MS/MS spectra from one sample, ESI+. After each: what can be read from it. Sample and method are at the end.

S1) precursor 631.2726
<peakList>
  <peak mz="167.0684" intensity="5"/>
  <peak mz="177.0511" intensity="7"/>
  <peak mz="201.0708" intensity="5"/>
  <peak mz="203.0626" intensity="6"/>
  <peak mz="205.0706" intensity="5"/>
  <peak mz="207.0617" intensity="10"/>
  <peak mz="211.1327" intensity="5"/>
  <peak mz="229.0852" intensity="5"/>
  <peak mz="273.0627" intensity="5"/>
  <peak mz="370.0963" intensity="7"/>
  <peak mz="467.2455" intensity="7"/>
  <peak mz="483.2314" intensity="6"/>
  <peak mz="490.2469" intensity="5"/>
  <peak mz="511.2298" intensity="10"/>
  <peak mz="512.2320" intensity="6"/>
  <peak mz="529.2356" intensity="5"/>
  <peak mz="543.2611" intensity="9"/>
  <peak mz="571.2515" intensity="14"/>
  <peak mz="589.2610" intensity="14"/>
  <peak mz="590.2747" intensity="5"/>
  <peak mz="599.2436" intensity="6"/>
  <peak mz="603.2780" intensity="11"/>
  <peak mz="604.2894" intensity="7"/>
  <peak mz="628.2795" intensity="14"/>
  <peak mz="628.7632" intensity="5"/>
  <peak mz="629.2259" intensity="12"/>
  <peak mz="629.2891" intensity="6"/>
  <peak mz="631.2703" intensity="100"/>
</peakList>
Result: Best ion formula, uncertain: C31H44NaO12+. This ion alone may not settle the call. tR 3.4 min.
Peak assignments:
167.0684 C9H11O3+
177.0511 C8H10NaO3+
201.0708 C7H14NaO5+
205.0706 C8H13O6+
207.0617 C9H12NaO4+
211.1327 C12H19O3+
229.0852 C14H13O3+
599.2436 C30H40NaO11+ (CH4O lost)
603.2780 C30H44NaO11+ (CO lost)
631.2703 precursor

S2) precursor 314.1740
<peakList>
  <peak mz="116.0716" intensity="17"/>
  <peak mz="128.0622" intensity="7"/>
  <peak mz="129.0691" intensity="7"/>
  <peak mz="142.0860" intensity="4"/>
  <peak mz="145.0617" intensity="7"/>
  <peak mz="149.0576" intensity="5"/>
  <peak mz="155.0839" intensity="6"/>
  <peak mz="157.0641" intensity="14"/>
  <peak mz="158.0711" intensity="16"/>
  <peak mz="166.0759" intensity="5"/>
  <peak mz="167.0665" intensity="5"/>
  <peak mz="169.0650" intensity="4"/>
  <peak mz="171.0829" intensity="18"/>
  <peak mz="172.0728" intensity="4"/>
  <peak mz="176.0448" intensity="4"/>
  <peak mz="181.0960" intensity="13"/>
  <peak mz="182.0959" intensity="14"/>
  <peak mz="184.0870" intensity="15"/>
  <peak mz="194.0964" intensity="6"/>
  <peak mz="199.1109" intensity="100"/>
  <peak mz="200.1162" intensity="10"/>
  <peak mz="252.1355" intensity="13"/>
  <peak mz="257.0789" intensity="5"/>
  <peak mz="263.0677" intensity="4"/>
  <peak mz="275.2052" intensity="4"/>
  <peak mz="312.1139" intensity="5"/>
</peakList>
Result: Best ion formula, uncertain: C19H24NO3+. tR 3.4 min.
Peak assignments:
129.0691 C10H9+
142.0860 C7H12NO2+
149.0576 C9H9O2+
155.0839 C12H11+
157.0641 C11H9O+
169.0650 C12H9O+
172.0728 C11H10NO+
182.0959 C13H12N+
194.0964 C14H12N+
199.1109 C14H15O+
252.1355 C17H18NO+ (C2H6O2 lost)

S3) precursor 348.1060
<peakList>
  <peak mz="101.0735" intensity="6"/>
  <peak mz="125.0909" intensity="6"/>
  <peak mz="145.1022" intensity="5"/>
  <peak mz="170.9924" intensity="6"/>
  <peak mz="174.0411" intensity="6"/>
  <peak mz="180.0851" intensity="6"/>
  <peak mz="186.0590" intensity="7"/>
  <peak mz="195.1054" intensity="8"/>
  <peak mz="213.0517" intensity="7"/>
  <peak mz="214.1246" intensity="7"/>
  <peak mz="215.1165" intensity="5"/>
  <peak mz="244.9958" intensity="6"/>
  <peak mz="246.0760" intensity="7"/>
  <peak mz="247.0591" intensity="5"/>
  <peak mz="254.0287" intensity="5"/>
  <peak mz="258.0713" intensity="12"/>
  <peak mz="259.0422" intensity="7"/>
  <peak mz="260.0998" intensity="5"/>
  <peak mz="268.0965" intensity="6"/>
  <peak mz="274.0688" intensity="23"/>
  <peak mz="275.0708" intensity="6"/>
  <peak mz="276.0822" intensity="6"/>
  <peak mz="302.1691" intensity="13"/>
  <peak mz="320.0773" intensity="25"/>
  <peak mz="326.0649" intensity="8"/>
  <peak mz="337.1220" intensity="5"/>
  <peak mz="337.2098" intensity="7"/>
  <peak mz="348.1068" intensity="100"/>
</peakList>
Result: Formula: undetermined. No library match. tR 3.4 min.

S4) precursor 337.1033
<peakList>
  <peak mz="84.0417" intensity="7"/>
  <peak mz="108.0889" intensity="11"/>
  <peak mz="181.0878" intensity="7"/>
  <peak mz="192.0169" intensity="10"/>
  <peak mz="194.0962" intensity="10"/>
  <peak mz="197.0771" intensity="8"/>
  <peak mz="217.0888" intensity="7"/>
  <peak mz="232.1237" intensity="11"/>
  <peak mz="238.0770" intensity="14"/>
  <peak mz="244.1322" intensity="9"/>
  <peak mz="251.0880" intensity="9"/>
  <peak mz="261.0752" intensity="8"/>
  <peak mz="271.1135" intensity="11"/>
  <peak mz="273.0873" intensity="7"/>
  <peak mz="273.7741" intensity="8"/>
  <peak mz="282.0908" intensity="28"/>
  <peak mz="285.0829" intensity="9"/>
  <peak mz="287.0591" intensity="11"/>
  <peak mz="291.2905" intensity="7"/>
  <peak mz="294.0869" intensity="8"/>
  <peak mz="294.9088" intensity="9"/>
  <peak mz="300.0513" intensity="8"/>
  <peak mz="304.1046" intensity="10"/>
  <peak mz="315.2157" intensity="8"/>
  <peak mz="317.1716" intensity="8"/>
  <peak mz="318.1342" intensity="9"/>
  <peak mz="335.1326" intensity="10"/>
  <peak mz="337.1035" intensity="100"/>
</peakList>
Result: Best ion formula, uncertain: C18H18NaO5+. This ion alone may not settle the call. tR 3.4 min.

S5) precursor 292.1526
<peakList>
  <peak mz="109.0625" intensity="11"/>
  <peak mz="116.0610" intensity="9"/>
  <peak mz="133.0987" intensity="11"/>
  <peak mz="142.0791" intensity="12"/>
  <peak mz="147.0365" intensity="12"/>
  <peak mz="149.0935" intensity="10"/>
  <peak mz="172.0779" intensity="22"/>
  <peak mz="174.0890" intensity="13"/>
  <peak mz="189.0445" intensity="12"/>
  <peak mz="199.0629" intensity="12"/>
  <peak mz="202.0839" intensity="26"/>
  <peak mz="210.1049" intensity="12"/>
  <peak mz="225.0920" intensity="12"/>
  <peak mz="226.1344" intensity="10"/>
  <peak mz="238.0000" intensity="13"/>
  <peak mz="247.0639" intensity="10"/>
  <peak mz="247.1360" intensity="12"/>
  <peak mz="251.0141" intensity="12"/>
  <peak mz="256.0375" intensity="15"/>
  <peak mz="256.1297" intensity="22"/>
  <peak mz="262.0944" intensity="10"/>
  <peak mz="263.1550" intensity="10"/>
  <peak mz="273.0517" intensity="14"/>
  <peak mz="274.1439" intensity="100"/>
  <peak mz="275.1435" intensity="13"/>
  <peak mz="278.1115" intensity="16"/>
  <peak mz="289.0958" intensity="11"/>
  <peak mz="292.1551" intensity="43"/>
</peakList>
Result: Ion formula C16H22NO4+; adduct and structure open. A better scan would help confirm this. tR 3.4 min.

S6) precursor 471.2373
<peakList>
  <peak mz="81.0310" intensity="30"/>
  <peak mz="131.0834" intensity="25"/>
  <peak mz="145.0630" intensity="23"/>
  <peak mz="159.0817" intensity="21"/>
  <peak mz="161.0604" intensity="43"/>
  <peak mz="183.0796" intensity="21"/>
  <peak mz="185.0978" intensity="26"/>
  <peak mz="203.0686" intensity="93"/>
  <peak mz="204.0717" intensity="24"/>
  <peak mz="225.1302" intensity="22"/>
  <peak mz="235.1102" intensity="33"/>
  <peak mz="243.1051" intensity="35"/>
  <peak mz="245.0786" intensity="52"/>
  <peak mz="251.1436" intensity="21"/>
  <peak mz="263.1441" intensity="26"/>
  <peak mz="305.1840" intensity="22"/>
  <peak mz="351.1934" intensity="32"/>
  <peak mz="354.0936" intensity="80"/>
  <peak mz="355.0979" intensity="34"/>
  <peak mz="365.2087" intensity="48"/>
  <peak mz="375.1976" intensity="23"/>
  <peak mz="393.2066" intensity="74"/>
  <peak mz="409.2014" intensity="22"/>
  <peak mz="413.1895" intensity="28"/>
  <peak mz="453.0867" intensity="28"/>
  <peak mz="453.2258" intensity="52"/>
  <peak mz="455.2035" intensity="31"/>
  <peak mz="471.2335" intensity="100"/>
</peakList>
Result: Best ion formula, uncertain: C27H35O7+. tR 3.5 min.
Ranked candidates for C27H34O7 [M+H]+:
COC(=O)CC1C(C)(C)C(O)C2CC3C4=CC(=O)OC(c5ccoc5)C4(C)CCC3C1(C)C2=O (0.14)
COC(=O)CC1C(C)(C)C(O)C2C=C3C4CC(=O)OC(c5ccoc5)C4(C)CCC3C1(C)C2=O (0.03)
none of these (0.83)
Peak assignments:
131.0834 C10H11+
145.0630 C10H9O+
183.0796 C13H11O+
203.0686 C12H11O3+
225.1302 C9H21O6+
235.1102 C17H15O+
245.0786 C14H13O4+
351.1934 C23H27O3+
365.2087 C24H29O3+
393.2066 C25H29O4+ (C2H6O3 lost)
409.2014 C25H29O5+ (C2H6O2 lost)
413.1895 C24H29O6+ (C3H6O lost)
453.2258 C27H33O6+ (H2O lost)
455.2035 C26H31O7+ (CH4 lost)
471.2335 precursor

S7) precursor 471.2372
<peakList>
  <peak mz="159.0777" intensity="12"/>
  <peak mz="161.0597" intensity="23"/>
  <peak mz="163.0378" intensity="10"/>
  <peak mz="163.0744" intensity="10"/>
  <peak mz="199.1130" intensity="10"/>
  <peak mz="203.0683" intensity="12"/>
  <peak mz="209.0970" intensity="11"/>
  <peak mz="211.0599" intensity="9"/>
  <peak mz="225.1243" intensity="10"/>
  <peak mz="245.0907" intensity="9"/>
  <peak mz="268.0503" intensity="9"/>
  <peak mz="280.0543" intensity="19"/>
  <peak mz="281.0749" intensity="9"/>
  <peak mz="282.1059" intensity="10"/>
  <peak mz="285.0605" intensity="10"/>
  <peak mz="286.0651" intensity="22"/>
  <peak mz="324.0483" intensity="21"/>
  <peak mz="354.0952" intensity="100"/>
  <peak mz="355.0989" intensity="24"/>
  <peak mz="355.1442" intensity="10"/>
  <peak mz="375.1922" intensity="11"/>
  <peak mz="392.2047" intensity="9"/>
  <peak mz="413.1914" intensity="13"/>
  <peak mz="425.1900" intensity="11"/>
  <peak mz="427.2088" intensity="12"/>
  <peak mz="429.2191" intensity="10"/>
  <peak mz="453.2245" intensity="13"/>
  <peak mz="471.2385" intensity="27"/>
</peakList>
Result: Best ion formula, uncertain: C27H35O7+. A better scan would help confirm this. tR 3.5 min.

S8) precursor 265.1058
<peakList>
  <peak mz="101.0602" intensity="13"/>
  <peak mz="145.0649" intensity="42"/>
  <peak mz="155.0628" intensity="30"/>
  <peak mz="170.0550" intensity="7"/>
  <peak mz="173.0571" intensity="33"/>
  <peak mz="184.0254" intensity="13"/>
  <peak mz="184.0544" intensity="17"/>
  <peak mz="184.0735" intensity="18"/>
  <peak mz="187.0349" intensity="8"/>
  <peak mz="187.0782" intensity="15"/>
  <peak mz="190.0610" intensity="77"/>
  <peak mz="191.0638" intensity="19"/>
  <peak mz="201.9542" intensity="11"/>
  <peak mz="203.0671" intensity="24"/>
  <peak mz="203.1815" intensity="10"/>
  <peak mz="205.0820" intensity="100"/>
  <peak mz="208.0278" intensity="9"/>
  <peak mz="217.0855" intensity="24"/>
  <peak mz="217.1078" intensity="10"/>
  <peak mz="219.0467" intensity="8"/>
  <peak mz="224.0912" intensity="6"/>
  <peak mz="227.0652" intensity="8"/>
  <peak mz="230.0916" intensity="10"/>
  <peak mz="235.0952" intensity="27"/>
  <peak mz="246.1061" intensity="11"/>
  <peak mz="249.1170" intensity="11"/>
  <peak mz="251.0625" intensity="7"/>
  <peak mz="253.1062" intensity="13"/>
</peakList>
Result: Best ion formula, uncertain: C14H17O5+. A better scan would help confirm this. tR 3.6 min.
Peak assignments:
101.0602 C5H9O2+
145.0649 C10H9O+
173.0571 C11H9O2+ (C3H8O3 lost)
203.0671 C12H11O3+ (C2H6O2 lost)
217.0855 C13H13O3+ (CH4O2 lost)
235.0952 C13H15O4+ (CH2O lost)

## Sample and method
Organism: Citrus sinensis
Mass spectrometer: maXis 4G
Preparation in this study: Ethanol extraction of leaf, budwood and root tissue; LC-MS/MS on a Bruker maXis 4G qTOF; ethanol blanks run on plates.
Setting: orchard grove
Extract: ethanol
Material: Budwood
Disease rating: 3
Strain: Valencia scion
Genotype: rootstock Swingle
Title: UCR citrus survivor study orchard samples 2016 2017
